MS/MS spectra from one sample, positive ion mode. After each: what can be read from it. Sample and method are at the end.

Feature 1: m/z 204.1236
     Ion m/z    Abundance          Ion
     84.0818        0.304    C5H10N+
     85.0287        1.000    C4H5O2+
     85.0643        0.113     C5H9O+
     86.0315        0.118
     86.0887        0.073
     98.0949        0.078    C6H12N+
    102.0916        0.447   C5H12NO+
    103.0968        0.127
    107.0615        0.121
    115.1026        0.075
    129.0805        0.164
    130.9455        0.093
    131.0069        0.076
    132.0990        0.076
    144.1011        0.232  C7H14NO2+
    156.9754        0.086
    158.9670        0.095
    159.0898        0.080
    185.9702        0.076
    199.0016        0.093
    202.1814        0.174
    204.1246        0.095 C9H18NO4+ (precursor)
[M]+ of C9H18NO4; a weak lead is Acetylcarnitine, CC(=O)OC(CC(=O)O)C[N+](C)(C)C or something close to it. It comes off at 17 s.
Possible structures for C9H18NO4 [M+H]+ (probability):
  30% Acetylcarnitine, CC(=O)OC(CC(=O)O)C[N+](C)(C)C
  70% other

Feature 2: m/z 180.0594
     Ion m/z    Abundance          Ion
    104.0385        0.086
    109.0754        0.109    C6H9N2+
    116.9322        0.086
    119.0369        0.088
    119.0586        0.084
    121.0781        0.086    C7H9N2+
    126.0371        0.111    C6H8NS+
    133.0661        0.151
    133.0881        0.082
    134.0497        0.088
    135.0785        0.092
    136.0219        0.089    C7H6NS+
    138.0271        0.216
    147.0776        0.244
    153.0477        0.167   C7H9N2S+
    154.0530        0.128
    163.0335        0.286   C8H7N2S+
    164.0310        0.084
    165.0360        1.000
    166.0405        0.170
    167.0341        0.092
    180.0584        0.527 C8H10N3S+ (precursor)
Ion formula probably C8H10N3S+. It comes off at 51 s.

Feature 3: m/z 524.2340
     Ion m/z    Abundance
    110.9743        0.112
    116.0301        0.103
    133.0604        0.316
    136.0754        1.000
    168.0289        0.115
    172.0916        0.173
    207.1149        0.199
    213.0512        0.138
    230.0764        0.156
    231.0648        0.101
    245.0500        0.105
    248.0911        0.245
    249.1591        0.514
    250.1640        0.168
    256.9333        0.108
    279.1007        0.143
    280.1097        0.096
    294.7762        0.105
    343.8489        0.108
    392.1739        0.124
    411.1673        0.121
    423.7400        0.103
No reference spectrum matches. Candidate ion formulas, none certain: C26H33F3N3O5+ (score 0.10, explains 85%). It comes off at 54 s.

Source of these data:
Mass spectrometer: maXis
Sample metadata: run type: blank; method: C18 reversed phase, positive mode, LC-MS/MS, maXis Impact
Study: Swab background analysis of catchall buccal swabs
